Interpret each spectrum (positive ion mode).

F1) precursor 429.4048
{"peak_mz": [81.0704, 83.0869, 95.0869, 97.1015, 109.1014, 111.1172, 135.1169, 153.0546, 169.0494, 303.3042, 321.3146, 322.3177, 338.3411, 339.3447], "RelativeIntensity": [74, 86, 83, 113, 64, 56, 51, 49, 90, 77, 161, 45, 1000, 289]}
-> By mass alone: 135.1169 C10H15+, 111.1172 C8H15+, 109.1014 C8H13+, 97.1015 C7H13+, 81.0704 C6H9+. Formula candidates: C25H53N2O3+, score 0.20. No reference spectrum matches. RT = 5.9 min

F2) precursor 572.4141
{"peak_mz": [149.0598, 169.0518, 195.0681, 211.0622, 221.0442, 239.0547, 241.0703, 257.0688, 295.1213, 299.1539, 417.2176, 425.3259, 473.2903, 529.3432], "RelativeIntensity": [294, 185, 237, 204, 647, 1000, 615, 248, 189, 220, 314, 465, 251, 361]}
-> Best ion formula, uncertain: C31H58NO8+. (p = 0.63). RT = 5.9 min.
Peak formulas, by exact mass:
149.0598 C9H9O2+
169.0518 C11H7NO+•
195.0681 C13H9NO+•
211.0622 C13H9NO2+•
221.0442 C11H9O5+
239.0547 C11H11O6+
241.0703 C11H13O6+
299.1539 C18H21NO3+•
425.3259 C25H45O5+

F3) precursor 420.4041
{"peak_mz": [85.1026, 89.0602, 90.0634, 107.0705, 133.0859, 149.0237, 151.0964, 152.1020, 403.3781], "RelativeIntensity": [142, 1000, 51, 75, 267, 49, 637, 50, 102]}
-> [M+NH4]+ of C24H50O4; a weak lead is 2-[2-(2-octadecoxyethoxy)ethoxy]ethanol, CCCCCCCCCCCCCCCCCCOCCOCCOCCO or something close to it. Class: Organooxygen compounds. (p = 0.66). RT = 6.3 min.
Peak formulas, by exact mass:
107.0705 C4H11O3+
151.0964 C6H15O4+
403.3781 C24H51O4+
Structure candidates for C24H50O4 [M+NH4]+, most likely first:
2-[2-(2-octadecoxyethoxy)ethoxy]ethanol, CCCCCCCCCCCCCCCCCCOCCOCCOCCO 66%
CC(C)CCCCCCCCCCCCCCCOCCOCCOCCO (in silico) 3%
other 31%

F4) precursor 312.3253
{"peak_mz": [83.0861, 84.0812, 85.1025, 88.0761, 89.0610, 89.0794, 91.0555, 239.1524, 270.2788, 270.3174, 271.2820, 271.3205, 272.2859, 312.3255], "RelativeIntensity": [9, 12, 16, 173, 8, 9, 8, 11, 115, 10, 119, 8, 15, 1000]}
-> Best ion formula, uncertain: C20H42NO+. (p = 0.69). RT = 6.0 min.
Peak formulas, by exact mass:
83.0861 C6H11+
84.0812 C5H10N+
88.0761 C4H10NO+
270.2788 C17H36NO+
270.3174 C18H40N+
312.3255 C20H42NO+ (precursor)

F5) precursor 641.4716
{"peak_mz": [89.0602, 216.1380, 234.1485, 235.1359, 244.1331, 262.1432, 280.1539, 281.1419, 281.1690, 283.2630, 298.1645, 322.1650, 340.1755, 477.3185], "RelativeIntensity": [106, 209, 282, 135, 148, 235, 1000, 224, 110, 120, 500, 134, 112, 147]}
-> Best ion formula, uncertain: C35H65N2O8+. (p = 0.67). RT = 6.0 min.
Peak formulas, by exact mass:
216.1380 C14H18NO+
234.1485 C14H20NO2+
235.1359 C17H17N+•
244.1331 C15H18NO2+
262.1432 C15H20NO3+
280.1539 C15H22NO4+
281.1419 C18H19NO2+•
283.2630 C18H35O2+
298.1645 C15H24NO5+
322.1650 C17H24NO5+
340.1755 C17H26NO6+
477.3185 C23H45N2O8+

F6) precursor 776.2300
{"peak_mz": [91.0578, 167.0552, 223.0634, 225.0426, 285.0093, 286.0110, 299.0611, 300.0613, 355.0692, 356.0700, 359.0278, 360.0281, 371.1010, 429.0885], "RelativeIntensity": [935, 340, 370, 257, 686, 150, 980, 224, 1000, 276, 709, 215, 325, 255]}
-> Reads as siloxane background ion. (p = 0.95). RT = 6.4 min

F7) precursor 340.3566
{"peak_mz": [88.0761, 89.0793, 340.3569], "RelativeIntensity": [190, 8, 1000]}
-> Best ion formula, uncertain: C22H46NO+. (p = 0.72). RT = 6.3 min.
Peak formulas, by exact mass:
88.0761 C4H10NO+
340.3569 C22H46NO+ (precursor)

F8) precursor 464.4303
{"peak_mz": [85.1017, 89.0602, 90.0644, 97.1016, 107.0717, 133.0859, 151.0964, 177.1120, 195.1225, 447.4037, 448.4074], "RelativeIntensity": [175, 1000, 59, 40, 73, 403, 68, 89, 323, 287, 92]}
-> [M+NH4]+ of C26H54O5; a weak lead is 2-[2-[2-(2-octadecoxyethoxy)ethoxy]ethoxy]ethanol, CCCCCCCCCCCCCCCCCCOCCOCCOCCOCCO or something close to it. Class: Organooxygen compounds. (p = 0.69). RT = 6.3 min.
Peak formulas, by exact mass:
85.1017 C6H13+
97.1016 C7H13+
151.0964 C6H15O4+
195.1225 C8H19O5+
447.4037 C26H55O5+
Structure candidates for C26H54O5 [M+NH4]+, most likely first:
2-[2-[2-(2-octadecoxyethoxy)ethoxy]ethoxy]ethanol, CCCCCCCCCCCCCCCCCCOCCOCCOCCOCCO 69%
other 31%

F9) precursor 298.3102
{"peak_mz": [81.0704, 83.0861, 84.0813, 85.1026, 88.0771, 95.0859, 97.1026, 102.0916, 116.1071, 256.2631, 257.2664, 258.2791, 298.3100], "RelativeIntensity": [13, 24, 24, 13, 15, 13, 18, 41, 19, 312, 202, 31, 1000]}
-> Likely formula C19H39NO ([M+H]+, ion C19H40NO+). Class: Fatty Acyls. (p = 0.96). RT = 6.0 min.
Peak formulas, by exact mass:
81.0704 C6H9+
83.0861 C6H11+
84.0813 C5H10N+
95.0859 C7H11+
102.0916 C5H12NO+
116.1071 C6H14NO+
256.2631 C16H34NO+
258.2791 C16H36NO+
298.3100 C19H40NO+ (precursor)
Structure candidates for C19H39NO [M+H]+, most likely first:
Hexadecanoic acid propylamide, CCCCCCCCCCCCCCCC(=O)NCCC 15%
Palmitoylisopropylamide, CCCCCCCCCCCCCCCC(=O)NC(C)C 9%
other 76%

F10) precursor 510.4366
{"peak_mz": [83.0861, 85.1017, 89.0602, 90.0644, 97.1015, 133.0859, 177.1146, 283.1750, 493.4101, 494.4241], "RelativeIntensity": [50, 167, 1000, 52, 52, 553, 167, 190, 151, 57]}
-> [M+NH4]+ of C27H56O7; a weak lead is CCCCCCCCCCCCCCCOCCOCCOCCOCCOCCOCCO or something close to it. Class: Organooxygen compounds. (p = 0.51). RT = 5.9 min.
Peak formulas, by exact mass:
83.0861 C6H11+
85.1017 C6H13+
97.1015 C7H13+
283.1750 C12H27O7+
493.4101 C27H57O7+
Structure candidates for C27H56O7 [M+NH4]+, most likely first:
CCCCCCCCCCCCCCCOCCOCCOCCOCCOCCOCCO 51%
other 49%

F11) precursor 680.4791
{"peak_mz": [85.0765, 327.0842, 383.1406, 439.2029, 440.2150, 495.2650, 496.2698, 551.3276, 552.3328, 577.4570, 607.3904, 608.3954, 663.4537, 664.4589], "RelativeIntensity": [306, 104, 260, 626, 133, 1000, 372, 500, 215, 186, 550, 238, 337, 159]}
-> [M+NH4]+ of C42H63O4P, probably Tris(2,4-di-tert-butylphenyl)phosphate, CC(C)(C)c1ccc(OP(=O)(Oc2ccc(C(C)(C)C)cc2C(C)(C)C)Oc2ccc(C(C)(C)C)cc2C(C)(C)C)c(C(C)(C)C)c1. Class: Organic phosphoric acids and derivatives. (p = 0.83). RT = 6.1 min.
Peak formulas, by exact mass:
383.1406 C22H24O4P+
439.2029 C26H32O4P+
495.2650 C30H40O4P+
551.3276 C34H48O4P+
607.3904 C38H56O4P+
663.4537 C42H64O4P+
Structure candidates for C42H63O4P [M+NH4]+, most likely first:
Tris(2,4-di-tert-butylphenyl)phosphate, CC(C)(C)c1ccc(OP(=O)(Oc2ccc(C(C)(C)C)cc2C(C)(C)C)Oc2ccc(C(C)(C)C)cc2C(C)(C)C)c(C(C)(C)C)c1 83%
other 17%

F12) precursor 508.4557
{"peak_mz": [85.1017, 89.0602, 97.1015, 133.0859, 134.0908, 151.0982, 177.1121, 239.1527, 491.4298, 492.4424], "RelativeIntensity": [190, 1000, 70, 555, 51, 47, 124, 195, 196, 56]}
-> [M+NH4]+ of C28H58O6; a weak lead is 2-[2-[2-[2-(2-octadecoxyethoxy)ethoxy]ethoxy]ethoxy]ethanol, CCCCCCCCCCCCCCCCCCOCCOCCOCCOCCOCCO or something close to it. Class: Organooxygen compounds. (p = 0.60). RT = 6.3 min.
Peak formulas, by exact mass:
85.1017 C6H13+
97.1015 C7H13+
491.4298 C28H59O6+
Structure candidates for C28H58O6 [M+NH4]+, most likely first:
2-[2-[2-[2-(2-octadecoxyethoxy)ethoxy]ethoxy]ethoxy]ethanol, CCCCCCCCCCCCCCCCCCOCCOCCOCCOCCOCCO 60%
other 40%

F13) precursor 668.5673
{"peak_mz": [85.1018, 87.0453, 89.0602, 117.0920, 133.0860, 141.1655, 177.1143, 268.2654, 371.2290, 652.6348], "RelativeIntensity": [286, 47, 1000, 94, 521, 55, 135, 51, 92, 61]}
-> Likely formula C36H74O9 ([M+NH4]+, ion C36H78NO9+). Class: Organooxygen compounds. (p = 0.85). RT = 6.5 min.
Peak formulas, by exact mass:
85.1018 C6H13+
117.0920 C6H13O2+
268.2654 C17H34NO+
371.2290 C16H35O9+
Structure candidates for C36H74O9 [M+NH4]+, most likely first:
CCCCCCCCCCOCCOCCOCCOCCOCCOCCOCCOCCOCCCCCCCCCC 26%
CCCCCCCCCCCCCCCCCCCCOCCOCCOCCOCCOCCOCCOCCOCCO (in silico) 7%
other 67%

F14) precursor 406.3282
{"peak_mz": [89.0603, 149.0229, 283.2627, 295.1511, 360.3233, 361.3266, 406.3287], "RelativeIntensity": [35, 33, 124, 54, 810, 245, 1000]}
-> Likely formula C23H45NO3 ([M+Na]+, ion C23H45NNaO3+). This ion alone may not settle the call. (p = 0.75). RT = 5.9 min.
Peak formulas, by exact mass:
283.2627 C18H35O2+
360.3233 C22H43NNaO+
406.3287 C23H45NNaO3+ (precursor)

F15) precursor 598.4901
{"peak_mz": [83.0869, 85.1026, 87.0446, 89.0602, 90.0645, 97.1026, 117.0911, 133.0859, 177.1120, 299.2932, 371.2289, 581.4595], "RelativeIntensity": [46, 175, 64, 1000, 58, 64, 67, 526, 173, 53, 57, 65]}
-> [M+NH4]+ of C31H64O9; a weak lead is CCCCCCCCCCCCCCCOCCOCCOCCOCCOCCOCCOCCOCCO or something close to it. Class: Organooxygen compounds. (p = 0.68). RT = 5.9 min.
Peak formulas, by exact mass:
87.0446 C4H7O2+
117.0911 C6H13O2+
371.2289 C16H35O9+
Structure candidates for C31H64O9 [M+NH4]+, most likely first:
CCCCCCCCCCCCCCCOCCOCCOCCOCCOCCOCCOCCOCCO 68%
other 32%

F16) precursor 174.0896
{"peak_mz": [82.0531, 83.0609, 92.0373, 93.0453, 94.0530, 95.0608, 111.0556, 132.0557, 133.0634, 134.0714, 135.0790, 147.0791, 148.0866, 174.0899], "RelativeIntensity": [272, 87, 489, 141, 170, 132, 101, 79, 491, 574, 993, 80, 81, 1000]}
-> By mass alone: 134.0714 C7H8N3+, 132.0557 C7H6N3+, 111.0556 C5H7N2O+, 95.0608 C5H7N2+, 83.0609 C4H7N2+. Formula: undetermined. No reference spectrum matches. RT = 6.2 min

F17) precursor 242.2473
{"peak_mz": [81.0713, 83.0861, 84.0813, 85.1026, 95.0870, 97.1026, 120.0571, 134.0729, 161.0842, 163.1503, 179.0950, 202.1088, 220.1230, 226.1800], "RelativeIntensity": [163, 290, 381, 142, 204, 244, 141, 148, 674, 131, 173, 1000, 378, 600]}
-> By mass alone: 84.0813 C5H10N+, 83.0861 C6H11+. Commonly read as 84.0813 (lysine or pipecolate immonium), though other structures fit. Formula: undetermined. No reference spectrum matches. RT = 5.9 min

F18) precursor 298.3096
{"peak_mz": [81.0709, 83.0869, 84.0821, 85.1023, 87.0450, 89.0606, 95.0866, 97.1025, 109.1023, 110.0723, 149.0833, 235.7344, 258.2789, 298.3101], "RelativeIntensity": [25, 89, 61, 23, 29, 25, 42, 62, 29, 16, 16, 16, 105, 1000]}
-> Ion formula C19H40NO+; adduct and structure open. RT = 6.4 min

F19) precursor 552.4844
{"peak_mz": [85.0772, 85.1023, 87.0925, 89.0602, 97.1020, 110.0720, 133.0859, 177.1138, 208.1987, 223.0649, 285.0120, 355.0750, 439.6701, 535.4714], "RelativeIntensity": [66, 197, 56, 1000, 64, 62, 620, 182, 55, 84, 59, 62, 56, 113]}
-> Likely formula C30H62O7 ([M+NH4]+, ion C30H66NO7+). Class: Organooxygen compounds. A better scan would help confirm this. (p = 0.88). RT = 6.3 min.
Peak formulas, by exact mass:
85.1023 C6H13+
97.1020 C7H13+
Structure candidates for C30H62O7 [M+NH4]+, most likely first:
CCCCCCCCCCCCOCC(C)OCC(C)OCC(C)OCC(C)OCC(C)OCC(C)O 30%
other 70%

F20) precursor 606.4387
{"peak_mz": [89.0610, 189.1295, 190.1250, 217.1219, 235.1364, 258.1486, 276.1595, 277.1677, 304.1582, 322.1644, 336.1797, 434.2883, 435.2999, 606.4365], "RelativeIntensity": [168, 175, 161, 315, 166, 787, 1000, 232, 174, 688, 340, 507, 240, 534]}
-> Formula: undetermined. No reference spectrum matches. RT = 6.2 min

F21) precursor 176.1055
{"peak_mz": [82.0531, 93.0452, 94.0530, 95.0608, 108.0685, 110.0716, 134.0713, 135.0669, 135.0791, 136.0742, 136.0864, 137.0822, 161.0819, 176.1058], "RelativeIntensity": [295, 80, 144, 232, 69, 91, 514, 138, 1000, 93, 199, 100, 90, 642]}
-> By mass alone: 135.0669 C6H7N4+, 134.0713 C7H8N3+, 110.0716 C5H8N3+. Formula: undetermined. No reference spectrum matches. RT = 6.0 min

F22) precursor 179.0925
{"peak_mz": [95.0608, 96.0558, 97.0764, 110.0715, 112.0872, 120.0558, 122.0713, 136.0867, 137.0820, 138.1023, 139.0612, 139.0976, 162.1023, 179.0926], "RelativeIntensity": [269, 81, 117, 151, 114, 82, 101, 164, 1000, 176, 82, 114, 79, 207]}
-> Likely formula C8H10N4O ([M+H]+, ion C8H11N4O+). (p = 0.84). RT = 6.3 min.
Peak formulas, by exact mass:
95.0608 C5H7N2+
96.0558 C4H6N3+
97.0764 C5H9N2+
110.0715 C5H8N3+
112.0872 C5H10N3+
120.0558 C6H6N3+
122.0713 C6H8N3+
136.0867 C7H10N3+
137.0820 C6H9N4+
139.0612 C5H7N4O+
179.0926 C8H11N4O+ (precursor)

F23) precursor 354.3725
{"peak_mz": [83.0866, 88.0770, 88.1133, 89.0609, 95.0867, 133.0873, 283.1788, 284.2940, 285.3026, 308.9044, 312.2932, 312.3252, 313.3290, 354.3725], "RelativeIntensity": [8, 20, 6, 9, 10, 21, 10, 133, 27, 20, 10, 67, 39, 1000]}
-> Likely formula C23H47NO ([M+H]+, ion C23H48NO+). (p = 0.97). RT = 6.4 min.
Peak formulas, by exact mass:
83.0866 C6H11+
88.1133 C5H14N+
95.0867 C7H11+
284.2940 C18H38NO+
312.3252 C20H42NO+
354.3725 C23H48NO+ (precursor)
Structure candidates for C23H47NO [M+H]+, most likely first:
N-(3-methylbutyl)octadecanamide, CCCCCCCCCCCCCCCCCC(=O)NCCC(C)C 24%
amylamine-C18:0, CCCCCCCCCCCCCCCCCC(=O)NCCCCC 10%
N-pentan-3-yloctadecanamide, CCCCCCCCCCCCCCCCCC(=O)NC(CC)CC 5%
other 61%

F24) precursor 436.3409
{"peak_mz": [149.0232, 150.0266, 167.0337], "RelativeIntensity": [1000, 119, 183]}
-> Likely formula C26H42O4 ([M+NH4]+, ion C26H46NO4+). Class: Benzene and substituted derivatives. (p = 0.84). RT = 6.1 min.
Peak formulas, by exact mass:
149.0232 C8H5O3+
167.0337 C8H7O4+
Structure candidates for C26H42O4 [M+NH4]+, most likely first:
Dinonyl phthalate, CCCCCCCCCOC(=O)c1ccccc1C(=O)OCCCCCCCCC 10%
dinonan-2-yl benzene-1,3-dicarboxylate, CCCCCCCC(C)OC(=O)c1cccc(C(=O)OC(C)CCCCCCC)c1 3%
Di(2,6-dimethyl-4-heptyl) phthalate, CC(C)CC(CC(C)C)OC(=O)c1ccccc1C(=O)OC(CC(C)C)CC(C)C 3%
other 84%

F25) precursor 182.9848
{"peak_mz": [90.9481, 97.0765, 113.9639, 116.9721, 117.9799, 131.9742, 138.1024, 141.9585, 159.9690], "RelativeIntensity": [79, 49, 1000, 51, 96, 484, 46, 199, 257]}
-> Reads as inorganic or metal-containing ion. (p = 0.80). RT = 6.1 min

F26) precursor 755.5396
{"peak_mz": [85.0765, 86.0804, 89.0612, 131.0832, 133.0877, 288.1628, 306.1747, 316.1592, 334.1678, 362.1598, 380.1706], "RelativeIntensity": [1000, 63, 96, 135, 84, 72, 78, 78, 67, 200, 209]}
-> Best ion formula, uncertain: C41H75N2O10+. This ion alone may not settle the call. (p = 0.60). RT = 6.0 min.
Peak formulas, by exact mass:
85.0765 C4H9N2+
362.1598 C19H24NO6+
380.1706 C19H26NO7+

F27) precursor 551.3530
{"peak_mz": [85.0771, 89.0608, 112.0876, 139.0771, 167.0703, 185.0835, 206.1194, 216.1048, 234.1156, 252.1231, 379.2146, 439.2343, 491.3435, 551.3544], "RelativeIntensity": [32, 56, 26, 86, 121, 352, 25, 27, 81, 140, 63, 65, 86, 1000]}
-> Ion formula C29H52NaO8+; adduct and structure open. This ion alone may not settle the call. RT = 5.9 min

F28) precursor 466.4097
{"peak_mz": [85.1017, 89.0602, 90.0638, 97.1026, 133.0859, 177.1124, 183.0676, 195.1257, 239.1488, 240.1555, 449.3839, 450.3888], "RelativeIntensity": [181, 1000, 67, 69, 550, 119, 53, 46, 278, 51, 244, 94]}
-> [M+NH4]+ of C25H52O6; a weak lead is CCCCCCCCCCCCCCCOCCOCCOCCOCCOCCO or something close to it. Class: Organooxygen compounds. (p = 0.54). RT = 5.9 min.
Peak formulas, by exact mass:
85.1017 C6H13+
239.1488 C10H23O6+
449.3839 C25H53O6+
Structure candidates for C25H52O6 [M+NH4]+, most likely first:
CCCCCCCCCCCCCCCOCCOCCOCCOCCOCCO 54%
other 46%

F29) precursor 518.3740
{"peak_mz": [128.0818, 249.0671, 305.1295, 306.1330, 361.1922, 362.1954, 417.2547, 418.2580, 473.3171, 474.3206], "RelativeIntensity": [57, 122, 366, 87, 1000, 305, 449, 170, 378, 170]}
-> Neutral losses: C2H7N to 473.3171. By mass alone: 128.0818 C5H10N3O+. Formula: undetermined. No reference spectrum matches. RT = 6.1 min

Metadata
MS platform: Orbitrap (Q-Exactive)
Study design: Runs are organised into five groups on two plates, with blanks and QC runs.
Run type: blank
